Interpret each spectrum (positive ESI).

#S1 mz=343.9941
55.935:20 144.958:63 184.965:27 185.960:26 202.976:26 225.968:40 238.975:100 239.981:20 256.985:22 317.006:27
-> Reads as inorganic or metal-containing ion. (p = 0.80). Retention time: 146 s. CE 40.

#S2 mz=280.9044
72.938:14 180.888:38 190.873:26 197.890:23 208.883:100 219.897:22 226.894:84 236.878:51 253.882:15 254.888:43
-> Reads as inorganic or metal-containing ion. (p = 0.80) The spectrum may be mixed. Retention time: 146 s. CE 40.

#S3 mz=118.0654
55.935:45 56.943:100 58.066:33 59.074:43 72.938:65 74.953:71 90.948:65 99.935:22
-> Best ion formula, uncertain: C8H8N+. The call may need more than this one scan. Much of the strong signal is not assigned to this ion. The spectrum may be mixed. Retention time: 147 s. CE 40.

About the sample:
Organism or sample type: Triticum aestivum
Instrument: Thermo Q Exactive HF-X Orbitrap
Material: grain
Method: positive polarity, C18
Strain: Zhengmai 7698
Extract: 80% methanol
Sample: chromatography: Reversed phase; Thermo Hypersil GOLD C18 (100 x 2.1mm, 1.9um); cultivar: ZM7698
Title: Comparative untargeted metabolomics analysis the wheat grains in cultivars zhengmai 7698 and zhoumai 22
